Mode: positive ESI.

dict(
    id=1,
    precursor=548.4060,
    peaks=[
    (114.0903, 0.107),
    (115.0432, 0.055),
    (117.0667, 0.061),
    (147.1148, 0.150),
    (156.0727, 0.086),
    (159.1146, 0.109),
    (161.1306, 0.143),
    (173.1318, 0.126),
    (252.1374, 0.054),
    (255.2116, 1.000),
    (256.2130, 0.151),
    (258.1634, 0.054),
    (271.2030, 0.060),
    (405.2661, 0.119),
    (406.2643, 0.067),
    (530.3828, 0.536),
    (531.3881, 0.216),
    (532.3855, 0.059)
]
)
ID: Tentative composition C31H54N3O5+. Confidence 0.52. Retention time: 3.0 min.
Peak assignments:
114.0903 C6H12NO+
117.0667 C4H9N2O2+
147.1148 C11H15+
159.1146 C7H15N2O2+
161.1306 C12H17+
173.1318 C13H17+
252.1374 C17H18NO+
255.2116 C19H27+
405.2661 C24H37O5+

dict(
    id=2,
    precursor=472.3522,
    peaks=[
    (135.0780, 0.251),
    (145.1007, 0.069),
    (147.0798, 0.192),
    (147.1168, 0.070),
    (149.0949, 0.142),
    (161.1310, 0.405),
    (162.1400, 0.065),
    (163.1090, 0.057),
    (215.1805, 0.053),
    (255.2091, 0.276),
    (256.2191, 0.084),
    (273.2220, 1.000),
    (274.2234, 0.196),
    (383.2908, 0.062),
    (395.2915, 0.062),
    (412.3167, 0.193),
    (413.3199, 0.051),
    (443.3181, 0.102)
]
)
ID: Tentative composition C22H50NO9+. This spectrum alone may not be enough to confirm it. Much of the strong signal is not assigned to this ion. Retention time: 3.5 min.

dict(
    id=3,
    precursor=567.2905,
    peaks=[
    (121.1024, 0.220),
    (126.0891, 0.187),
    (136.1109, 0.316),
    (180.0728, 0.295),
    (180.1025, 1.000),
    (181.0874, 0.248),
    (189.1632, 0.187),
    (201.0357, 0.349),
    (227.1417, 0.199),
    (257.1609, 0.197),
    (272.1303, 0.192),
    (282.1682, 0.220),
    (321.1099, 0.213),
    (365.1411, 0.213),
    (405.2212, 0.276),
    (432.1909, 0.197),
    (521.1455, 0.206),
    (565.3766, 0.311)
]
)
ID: Tentative composition C32H40N4NaO4+. Another ion of the same compound would help confirm this. Confidence 0.50. Retention time: 4.4 min.
Peak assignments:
121.1024 C9H13+
126.0891 C5H13NNaO+
180.0728 C6H11N3NaO2+
180.1025 C10H14NO2+
181.0874 C10H13O3+
365.1411 C21H18N4NaO+

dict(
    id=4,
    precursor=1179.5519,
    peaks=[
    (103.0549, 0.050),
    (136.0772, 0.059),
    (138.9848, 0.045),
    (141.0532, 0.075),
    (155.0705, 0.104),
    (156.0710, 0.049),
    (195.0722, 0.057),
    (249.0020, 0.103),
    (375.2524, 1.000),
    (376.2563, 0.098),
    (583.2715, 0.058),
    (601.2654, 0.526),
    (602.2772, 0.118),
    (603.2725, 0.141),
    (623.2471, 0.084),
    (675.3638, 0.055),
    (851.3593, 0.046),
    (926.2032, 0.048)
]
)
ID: Tentatively the lipid SQMG 18:3 (C27H46O11S, [2M+Na]+). Another ion of the same compound would help confirm this. Confidence 0.68. Retention time: 5.8 min.
Peak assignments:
103.0549 C8H7+
155.0705 C8H11O3+

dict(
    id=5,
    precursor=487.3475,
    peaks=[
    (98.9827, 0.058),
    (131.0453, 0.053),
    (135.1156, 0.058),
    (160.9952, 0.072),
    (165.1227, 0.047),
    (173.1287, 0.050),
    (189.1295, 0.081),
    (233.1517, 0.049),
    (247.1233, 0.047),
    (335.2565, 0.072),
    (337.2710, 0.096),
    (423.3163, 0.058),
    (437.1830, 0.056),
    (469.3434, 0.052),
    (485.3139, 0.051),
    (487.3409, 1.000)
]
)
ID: Tentative composition C30H47O5+. A better scan would help confirm this. Retention time: 6.0 min.

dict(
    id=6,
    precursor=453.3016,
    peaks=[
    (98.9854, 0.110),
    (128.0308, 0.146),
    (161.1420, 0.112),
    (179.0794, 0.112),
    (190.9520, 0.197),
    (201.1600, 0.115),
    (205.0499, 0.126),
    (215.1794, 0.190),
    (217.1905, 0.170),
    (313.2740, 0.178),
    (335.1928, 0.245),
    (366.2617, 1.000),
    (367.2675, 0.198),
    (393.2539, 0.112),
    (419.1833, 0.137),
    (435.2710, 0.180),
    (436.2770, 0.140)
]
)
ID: Tentative composition C27H42NaO4+. Another ion of the same compound would help confirm this. Retention time: 7.2 min.

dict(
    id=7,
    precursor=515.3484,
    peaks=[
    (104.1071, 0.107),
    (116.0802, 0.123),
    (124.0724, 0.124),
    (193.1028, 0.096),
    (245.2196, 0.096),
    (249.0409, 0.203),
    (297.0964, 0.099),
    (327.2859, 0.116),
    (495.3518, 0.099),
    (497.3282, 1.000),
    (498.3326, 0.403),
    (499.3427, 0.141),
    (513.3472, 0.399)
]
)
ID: Tentative composition C26H53NaO6P+. Another ion of the same compound would help confirm this. Retention time: 7.2 min.

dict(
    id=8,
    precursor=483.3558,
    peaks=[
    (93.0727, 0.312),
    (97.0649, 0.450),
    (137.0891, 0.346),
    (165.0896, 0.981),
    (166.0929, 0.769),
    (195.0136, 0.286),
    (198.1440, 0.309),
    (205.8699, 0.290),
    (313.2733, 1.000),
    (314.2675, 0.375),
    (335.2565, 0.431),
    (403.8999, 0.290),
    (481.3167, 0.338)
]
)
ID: Tentative composition C23H52N2O6P+. Another ion of the same compound would help confirm this. Confidence 0.76. Retention time: 7.2 min.
Peak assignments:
97.0649 C6H9O+
165.0896 C10H13O2+
313.2733 C19H37O3+
314.2675 C18H36NO3+

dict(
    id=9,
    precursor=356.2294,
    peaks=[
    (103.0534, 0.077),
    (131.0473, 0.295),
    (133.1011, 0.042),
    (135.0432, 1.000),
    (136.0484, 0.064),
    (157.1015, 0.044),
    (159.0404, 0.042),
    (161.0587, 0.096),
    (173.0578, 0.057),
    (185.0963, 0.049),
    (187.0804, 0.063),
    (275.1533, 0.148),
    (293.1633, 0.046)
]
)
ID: Tentative composition C19H34NO3S+. Confidence 0.65. Retention time: 8.0 min.
Peak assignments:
103.0534 C8H7+
131.0473 C9H7O+
133.1011 C10H13+
135.0432 C8H7O2+
157.1015 C12H13+
161.0587 C10H9O2+
173.0578 C11H9O2+
185.0963 C13H13O+
187.0804 C9H15O2S+

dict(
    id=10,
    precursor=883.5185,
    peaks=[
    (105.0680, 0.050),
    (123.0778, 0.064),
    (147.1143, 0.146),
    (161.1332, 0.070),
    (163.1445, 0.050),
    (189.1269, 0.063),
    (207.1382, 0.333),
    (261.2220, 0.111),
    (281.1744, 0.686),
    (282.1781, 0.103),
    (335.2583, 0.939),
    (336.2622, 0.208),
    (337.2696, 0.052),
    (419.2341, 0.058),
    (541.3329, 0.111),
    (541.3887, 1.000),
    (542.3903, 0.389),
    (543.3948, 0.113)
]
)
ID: Likely formula C46H74O16 ([M+H]+, ion C46H75O16+). Confidence 0.82. Retention time: 9.0 min.
Peak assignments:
105.0680 C8H9+
161.1332 C12H17+
189.1269 C13H17O+
207.1382 C13H19O2+
261.2220 C18H29O+
281.1744 C16H25O4+
335.2583 C21H35O3+
337.2696 C21H37O3+
419.2341 C31H31O+
541.3329 C29H49O9+

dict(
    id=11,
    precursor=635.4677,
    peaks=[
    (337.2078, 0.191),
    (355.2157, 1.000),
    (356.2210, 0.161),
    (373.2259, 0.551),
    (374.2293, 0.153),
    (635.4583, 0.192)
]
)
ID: Tentative composition C36H68KO6+. Another ion of the same compound would help confirm this. Much of the strong signal is not assigned to this ion. Retention time: 9.1 min.

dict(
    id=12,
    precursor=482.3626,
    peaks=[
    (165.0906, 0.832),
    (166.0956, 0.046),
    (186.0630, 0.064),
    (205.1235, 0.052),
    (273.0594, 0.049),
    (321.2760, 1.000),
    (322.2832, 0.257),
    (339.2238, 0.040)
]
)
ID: Tentative composition C31H48NO3+. Another ion of the same compound would help confirm this. Confidence 0.51. Retention time: 9.2 min.
Peak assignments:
165.0906 C10H13O2+
205.1235 C13H17O2+
321.2760 C21H37O2+

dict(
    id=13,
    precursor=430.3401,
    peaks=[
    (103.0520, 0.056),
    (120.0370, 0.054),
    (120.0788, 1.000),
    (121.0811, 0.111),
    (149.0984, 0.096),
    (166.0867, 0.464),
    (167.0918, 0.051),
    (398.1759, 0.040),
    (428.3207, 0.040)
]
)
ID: Tentative composition C28H45O3+. What was isolated is the M+1 isotope of that ion. Confidence 0.52. Retention time: 11.8 min.

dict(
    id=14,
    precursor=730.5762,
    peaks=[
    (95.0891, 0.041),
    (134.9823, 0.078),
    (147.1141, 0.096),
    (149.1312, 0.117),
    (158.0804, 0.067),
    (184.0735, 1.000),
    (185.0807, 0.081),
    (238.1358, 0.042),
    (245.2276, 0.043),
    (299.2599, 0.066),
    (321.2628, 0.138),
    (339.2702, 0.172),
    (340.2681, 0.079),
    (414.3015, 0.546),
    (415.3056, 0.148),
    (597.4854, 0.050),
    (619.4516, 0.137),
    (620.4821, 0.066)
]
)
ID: Tentative composition C41H81NO7P+. Confidence 0.56. Retention time: 14.0 min.
Peak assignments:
134.9823 C3H4O4P+
149.1312 C11H17+
158.0804 C7H12NO3+
185.0807 C9H13O4+
245.2276 C18H29+
299.2599 C18H35O3+
339.2702 C24H35O+
414.3015 C19H45NO6P+

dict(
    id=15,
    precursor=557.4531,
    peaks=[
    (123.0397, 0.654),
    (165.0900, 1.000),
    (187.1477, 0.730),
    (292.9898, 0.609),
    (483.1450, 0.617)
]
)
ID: Tentative composition C36H61O4+. A better scan would help confirm this. Retention time: 14.1 min.

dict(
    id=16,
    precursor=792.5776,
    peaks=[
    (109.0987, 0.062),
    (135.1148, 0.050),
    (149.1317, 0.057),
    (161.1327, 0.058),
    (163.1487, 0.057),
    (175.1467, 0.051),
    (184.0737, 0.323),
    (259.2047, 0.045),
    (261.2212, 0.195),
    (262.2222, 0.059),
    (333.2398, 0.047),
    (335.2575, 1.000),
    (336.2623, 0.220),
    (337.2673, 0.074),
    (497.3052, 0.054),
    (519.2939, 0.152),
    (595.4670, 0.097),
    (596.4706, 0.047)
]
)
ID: Tentative composition C42H83NO10P+. This spectrum alone may not be enough to confirm it. Confidence 0.50. Retention time: 14.7 min.
Peak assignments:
149.1317 C11H17+
161.1327 C12H17+
163.1487 C12H19+
175.1467 C13H19+
259.2047 C18H27O+
261.2212 C18H29O+
333.2398 C21H33O3+
335.2575 C21H35O3+

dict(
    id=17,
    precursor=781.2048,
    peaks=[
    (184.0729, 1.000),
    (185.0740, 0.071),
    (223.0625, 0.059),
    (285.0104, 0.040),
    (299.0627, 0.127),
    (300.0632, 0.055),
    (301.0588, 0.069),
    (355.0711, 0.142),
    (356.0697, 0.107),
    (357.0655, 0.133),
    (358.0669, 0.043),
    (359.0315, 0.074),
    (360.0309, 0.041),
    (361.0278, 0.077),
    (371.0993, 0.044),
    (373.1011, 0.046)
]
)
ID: Likely siloxane background ion. A better scan would help confirm this. Confidence 0.93. Retention time: 15.4 min.

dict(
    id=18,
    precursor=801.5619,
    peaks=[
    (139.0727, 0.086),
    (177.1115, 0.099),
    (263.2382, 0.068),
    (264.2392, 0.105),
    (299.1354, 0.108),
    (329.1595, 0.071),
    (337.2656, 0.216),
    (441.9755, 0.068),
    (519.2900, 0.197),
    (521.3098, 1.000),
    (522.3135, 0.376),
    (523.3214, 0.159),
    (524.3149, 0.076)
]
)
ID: Tentative composition C49H78NaO7+. Another ion of the same compound would help confirm this. Retention time: 15.9 min.

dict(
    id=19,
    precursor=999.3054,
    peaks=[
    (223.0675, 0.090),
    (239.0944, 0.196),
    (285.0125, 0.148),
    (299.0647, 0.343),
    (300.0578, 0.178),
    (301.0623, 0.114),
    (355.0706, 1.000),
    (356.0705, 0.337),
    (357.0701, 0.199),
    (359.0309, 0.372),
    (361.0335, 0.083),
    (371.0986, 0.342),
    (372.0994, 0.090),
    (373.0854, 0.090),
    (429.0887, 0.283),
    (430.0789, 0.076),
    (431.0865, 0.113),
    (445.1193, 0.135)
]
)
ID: Likely siloxane background ion. Confidence 0.95. Retention time: 16.4 min.

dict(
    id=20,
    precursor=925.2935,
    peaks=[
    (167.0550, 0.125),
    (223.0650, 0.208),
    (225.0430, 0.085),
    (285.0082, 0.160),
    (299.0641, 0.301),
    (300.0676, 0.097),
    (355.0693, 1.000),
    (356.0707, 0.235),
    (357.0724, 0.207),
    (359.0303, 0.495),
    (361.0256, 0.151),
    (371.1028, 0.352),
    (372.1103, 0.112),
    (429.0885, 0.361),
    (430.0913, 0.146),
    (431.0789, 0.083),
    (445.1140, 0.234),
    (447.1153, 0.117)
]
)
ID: Likely siloxane background ion. Confidence 0.95. Retention time: 17.0 min.

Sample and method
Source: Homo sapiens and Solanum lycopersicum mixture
MS platform: maXis
Study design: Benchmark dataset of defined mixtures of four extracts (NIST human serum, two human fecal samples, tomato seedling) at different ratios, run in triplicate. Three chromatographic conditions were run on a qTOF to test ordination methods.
This injection: serum percent: 0; material: mixture of human serum (NIST SRM 1950), human fecal extracts and tomato seedling extract; extract: 70/30 methanol/water, SPE Oasis HLB
Title: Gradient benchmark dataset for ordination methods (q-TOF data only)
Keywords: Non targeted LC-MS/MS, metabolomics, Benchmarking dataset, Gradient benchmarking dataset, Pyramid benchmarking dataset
